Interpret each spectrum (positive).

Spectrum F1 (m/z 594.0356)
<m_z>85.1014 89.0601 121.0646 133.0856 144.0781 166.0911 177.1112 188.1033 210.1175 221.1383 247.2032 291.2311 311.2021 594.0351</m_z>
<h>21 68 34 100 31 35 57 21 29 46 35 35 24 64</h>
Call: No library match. No confident formula. Small ions: 89.0601 C4H9O2+, 85.1014 C6H13+. Commonly read as 89.0601 (polyethylene glycol unit), though other structures fit. Observed at 6.2 min.

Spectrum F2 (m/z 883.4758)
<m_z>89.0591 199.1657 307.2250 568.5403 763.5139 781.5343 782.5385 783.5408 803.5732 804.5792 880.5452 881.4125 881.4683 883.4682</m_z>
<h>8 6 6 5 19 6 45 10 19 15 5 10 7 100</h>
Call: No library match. No confident formula. Small ions: 89.0591 C4H9O2+. Commonly read as 89.0591 (polyethylene glycol unit), though other structures fit. Observed at 6.0 min.

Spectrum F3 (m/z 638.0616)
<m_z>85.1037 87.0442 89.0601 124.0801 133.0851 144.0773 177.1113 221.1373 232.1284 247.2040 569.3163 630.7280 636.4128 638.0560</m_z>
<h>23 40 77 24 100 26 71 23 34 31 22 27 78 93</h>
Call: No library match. No confident formula. Small ions: 89.0601 C4H9O2+, 87.0442 C4H7O2+. Commonly read as 89.0601 (polyethylene glycol unit), though other structures fit. Observed at 6.1 min.

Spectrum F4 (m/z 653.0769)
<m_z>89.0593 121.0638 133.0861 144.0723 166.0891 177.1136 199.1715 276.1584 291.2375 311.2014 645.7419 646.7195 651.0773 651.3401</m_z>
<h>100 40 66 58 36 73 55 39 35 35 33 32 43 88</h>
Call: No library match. No confident formula. Small ions: 133.0861 C6H13O3+, 89.0593 C4H9O2+. Commonly read as 133.0861 (polyethylene glycol unit), 89.0593 (polyethylene glycol unit), though other structures fit. Observed at 6.1 min.

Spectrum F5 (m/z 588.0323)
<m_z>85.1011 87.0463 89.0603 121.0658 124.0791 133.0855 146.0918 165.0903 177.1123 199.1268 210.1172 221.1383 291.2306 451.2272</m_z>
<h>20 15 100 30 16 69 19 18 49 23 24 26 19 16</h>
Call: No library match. No confident formula. Small ions: 146.0918 C5H12N3O2+, 89.0603 C4H9O2+, 85.1011 C6H13+. Commonly read as 89.0603 (polyethylene glycol unit), though other structures fit. Observed at 6.2 min.

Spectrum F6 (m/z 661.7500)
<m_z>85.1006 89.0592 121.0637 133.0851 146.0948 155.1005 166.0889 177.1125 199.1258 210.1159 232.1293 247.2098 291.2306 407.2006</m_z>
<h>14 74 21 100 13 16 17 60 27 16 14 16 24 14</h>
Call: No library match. No confident formula. Small ions: 89.0592 C4H9O2+, 85.1006 C6H13+. Commonly read as 89.0592 (polyethylene glycol unit), though other structures fit. Observed at 6.1 min.

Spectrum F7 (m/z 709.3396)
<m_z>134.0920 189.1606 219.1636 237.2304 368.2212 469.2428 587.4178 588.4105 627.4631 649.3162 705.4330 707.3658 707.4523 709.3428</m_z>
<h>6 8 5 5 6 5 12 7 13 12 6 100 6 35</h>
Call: Tentative composition C34H54NaO14+. This scan alone may not settle the call. Much of the strong signal is not assigned to this ion. Observed at 6.0 min.

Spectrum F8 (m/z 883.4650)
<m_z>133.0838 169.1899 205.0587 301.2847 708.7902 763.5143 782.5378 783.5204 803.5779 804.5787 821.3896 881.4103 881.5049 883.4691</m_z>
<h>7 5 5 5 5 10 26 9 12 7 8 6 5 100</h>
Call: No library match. No confident formula. Observed at 6.0 min.

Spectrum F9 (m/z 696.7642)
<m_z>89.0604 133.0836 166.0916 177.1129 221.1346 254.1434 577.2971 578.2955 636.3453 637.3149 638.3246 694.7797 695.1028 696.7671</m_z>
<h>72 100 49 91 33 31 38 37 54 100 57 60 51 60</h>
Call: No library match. No confident formula. Small ions: 89.0604 C4H9O2+. Commonly read as 89.0604 (polyethylene glycol unit), though other structures fit. Observed at 6.1 min.

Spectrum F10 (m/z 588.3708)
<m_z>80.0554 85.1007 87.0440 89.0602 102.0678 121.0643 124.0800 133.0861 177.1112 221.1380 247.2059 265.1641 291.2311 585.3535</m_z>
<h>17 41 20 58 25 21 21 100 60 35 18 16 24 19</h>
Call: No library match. No confident formula. Small ions: 133.0861 C6H13O3+, 89.0602 C4H9O2+, 87.0440 C4H7O2+, 85.1007 C6H13+. Commonly read as 133.0861 (polyethylene glycol unit), 89.0602 (polyethylene glycol unit), though other structures fit. Observed at 6.2 min.

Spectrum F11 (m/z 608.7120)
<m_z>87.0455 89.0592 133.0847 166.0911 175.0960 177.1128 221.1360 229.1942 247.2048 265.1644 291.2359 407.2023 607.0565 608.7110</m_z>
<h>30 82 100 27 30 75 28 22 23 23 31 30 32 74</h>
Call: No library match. No confident formula. Small ions: 89.0592 C4H9O2+. Commonly read as 89.0592 (polyethylene glycol unit), though other structures fit. Observed at 6.2 min.

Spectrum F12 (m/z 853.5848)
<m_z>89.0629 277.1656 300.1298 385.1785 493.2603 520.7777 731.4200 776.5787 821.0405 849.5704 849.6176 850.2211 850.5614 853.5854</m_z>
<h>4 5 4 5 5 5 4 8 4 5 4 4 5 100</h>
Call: Tentative composition C42H86NaO15+. This ion alone may not settle the call. Observed at 6.0 min.

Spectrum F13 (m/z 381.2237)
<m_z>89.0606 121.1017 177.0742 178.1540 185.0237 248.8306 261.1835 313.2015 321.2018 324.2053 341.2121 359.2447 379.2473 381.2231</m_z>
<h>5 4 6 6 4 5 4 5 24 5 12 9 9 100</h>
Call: Tentative composition C19H34NaO6+. This scan alone may not settle the call. Observed at 6.1 min.

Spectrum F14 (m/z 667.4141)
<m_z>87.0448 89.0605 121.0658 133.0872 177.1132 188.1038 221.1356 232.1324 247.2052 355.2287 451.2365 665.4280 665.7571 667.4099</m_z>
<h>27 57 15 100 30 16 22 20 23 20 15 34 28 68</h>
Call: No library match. No confident formula. Small ions: 89.0605 C4H9O2+, 87.0448 C4H7O2+. Commonly read as 89.0605 (polyethylene glycol unit), though other structures fit. Observed at 6.1 min.

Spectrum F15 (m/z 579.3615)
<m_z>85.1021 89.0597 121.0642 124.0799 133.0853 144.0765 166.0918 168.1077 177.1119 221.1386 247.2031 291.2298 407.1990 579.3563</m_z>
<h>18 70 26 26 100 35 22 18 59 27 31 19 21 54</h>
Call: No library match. No confident formula. Small ions: 89.0597 C4H9O2+. Commonly read as 89.0597 (polyethylene glycol unit), though other structures fit. Observed at 6.2 min.

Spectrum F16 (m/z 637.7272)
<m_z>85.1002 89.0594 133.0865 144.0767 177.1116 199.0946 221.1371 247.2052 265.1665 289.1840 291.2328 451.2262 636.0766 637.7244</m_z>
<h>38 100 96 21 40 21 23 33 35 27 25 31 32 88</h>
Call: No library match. No confident formula. Small ions: 133.0865 C6H13O3+, 89.0594 C4H9O2+, 85.1002 C6H13+. Commonly read as 133.0865 (polyethylene glycol unit), 89.0594 (polyethylene glycol unit), though other structures fit. Observed at 6.1 min.

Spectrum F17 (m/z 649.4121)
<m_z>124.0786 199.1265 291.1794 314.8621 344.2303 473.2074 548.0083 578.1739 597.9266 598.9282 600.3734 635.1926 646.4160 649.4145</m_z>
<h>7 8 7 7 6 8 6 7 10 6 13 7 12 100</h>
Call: Ion formula C31H62NaO12+; adduct and structure open. This ion alone may not settle the call. Observed at 5.9 min.

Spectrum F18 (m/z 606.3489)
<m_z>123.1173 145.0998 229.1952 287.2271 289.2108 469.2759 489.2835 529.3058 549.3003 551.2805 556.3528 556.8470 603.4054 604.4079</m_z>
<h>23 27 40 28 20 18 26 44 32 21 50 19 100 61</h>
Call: Tentative composition C29H52NO12+. Observed at 6.0 min.

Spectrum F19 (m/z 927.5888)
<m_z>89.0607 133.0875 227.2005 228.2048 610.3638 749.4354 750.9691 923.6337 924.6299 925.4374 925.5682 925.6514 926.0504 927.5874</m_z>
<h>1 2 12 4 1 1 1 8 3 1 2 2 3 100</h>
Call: Tentative composition C44H88NaO18+. This scan alone may not settle the call. Observed at 6.2 min.

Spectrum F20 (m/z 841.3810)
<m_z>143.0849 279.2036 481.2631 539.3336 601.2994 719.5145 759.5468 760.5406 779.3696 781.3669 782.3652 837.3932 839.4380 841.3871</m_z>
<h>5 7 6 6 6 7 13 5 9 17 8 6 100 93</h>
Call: Tentative composition C41H54N8NaO10+. This scan alone may not settle the call. Observed at 6.0 min.

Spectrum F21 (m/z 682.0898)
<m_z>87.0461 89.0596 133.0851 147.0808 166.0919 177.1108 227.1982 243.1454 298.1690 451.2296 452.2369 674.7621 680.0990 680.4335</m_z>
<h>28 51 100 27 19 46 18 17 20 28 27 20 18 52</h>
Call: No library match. No confident formula. Small ions: 89.0596 C4H9O2+. Commonly read as 89.0596 (polyethylene glycol unit), though other structures fit. Observed at 6.1 min.

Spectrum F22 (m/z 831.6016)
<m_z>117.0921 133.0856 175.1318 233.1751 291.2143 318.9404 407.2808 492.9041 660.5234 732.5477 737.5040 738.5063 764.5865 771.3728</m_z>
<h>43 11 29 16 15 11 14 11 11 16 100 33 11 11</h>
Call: Ion formula C42H87O15+; adduct and structure open. This scan alone may not settle the call. Observed at 6.0 min.

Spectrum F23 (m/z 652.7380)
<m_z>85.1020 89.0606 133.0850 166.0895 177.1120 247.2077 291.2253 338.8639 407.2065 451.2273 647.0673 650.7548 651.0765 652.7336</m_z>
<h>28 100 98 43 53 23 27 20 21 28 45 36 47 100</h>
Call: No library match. No confident formula. Small ions: 85.1020 C6H13+. Observed at 6.1 min.

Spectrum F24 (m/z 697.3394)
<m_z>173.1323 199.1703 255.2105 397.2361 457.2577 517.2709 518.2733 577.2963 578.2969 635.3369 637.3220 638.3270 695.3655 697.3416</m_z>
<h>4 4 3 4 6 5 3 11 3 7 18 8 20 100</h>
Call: Tentative composition C33H54NaO14+. This scan alone may not settle the call. (p = 0.81). Observed at 6.1 min.
Fragment ions: m/z 173.1323 C13H17+; m/z 255.2105 C19H27+; m/z 397.2361 C23H34NaO4+; m/z 457.2577 C25H38NaO6+; m/z 518.2733 C25H42O11+•; m/z 635.3369 C32H52NaO11+ loss of CH2O3; m/z 697.3416 C33H54NaO14+ (precursor)

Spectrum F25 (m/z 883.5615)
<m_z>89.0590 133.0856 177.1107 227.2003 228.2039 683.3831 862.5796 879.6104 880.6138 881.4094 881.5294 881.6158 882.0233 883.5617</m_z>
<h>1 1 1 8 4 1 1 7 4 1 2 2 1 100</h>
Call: [M+Na]+ of C42H84O17; a weak lead is CCCCCCCCCCCC(=O)OCCOCCOCCOCCOCCOCCOCCOCCOCCOCCOCCOCCOCCOCCOCCO or something close to it. Observed at 6.2 min.

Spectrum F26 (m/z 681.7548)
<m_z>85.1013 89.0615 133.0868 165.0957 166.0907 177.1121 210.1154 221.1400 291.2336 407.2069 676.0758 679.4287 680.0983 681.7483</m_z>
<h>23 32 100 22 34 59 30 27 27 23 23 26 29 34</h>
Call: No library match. No confident formula. Small ions: 85.1013 C6H13+. Observed at 6.1 min.

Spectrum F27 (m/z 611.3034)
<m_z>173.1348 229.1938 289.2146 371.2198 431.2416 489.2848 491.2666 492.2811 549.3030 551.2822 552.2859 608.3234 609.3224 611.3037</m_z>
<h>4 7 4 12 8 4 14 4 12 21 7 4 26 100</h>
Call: Tentative composition C29H48NaO12+. This scan alone may not settle the call. (p = 0.88). Observed at 5.9 min.
Fragment ions: m/z 229.1938 C17H25+; m/z 371.2198 C21H32NaO4+; m/z 431.2416 C23H36NaO6+ loss of C6H12O6; m/z 489.2848 C28H41O7+ loss of CH7NaO5; m/z 549.3030 C28H46NaO9+ loss of CH2O3; m/z 551.2822 C27H44NaO10+ loss of C2H4O2; m/z 611.3037 C29H48NaO12+ (precursor)

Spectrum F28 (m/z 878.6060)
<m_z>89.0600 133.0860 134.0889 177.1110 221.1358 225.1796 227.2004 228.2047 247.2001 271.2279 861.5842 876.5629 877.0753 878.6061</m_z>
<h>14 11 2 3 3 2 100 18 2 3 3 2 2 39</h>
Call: Tentative composition C42H88NO17+. The call may need more than this one scan. (p = 0.61). Observed at 6.2 min.
Ranked candidates for C42H84O17 [M+NH4]+: CCCCCCCCCCCC(=O)OCCOCCOCCOCCOCCOCCOCCOCCOCCOCCOCCOCCOCCOCCOCCO, p=0.40; none of these, p=0.60
Fragment ions: m/z 89.0600 C4H9O2+; m/z 133.0860 C6H13O3+; m/z 227.2004 C14H27O2+; m/z 878.6061 C42H88NO17+ (precursor)

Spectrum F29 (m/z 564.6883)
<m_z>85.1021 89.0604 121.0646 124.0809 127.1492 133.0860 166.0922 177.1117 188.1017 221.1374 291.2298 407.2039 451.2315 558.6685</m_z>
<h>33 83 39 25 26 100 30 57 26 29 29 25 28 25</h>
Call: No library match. No confident formula. Small ions: 133.0860 C6H13O3+, 89.0604 C4H9O2+. Commonly read as 133.0860 (polyethylene glycol unit), 89.0604 (polyethylene glycol unit), though other structures fit. Observed at 6.2 min.

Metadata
Sample origin: Homo sapiens
MS platform: maXis
Study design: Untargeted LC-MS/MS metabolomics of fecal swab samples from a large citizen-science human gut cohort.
Material: feces
Extract: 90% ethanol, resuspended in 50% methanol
Clinical group: unhealthy (not otherwise specified)
Study: AmericanGut3K dataset
MassIVE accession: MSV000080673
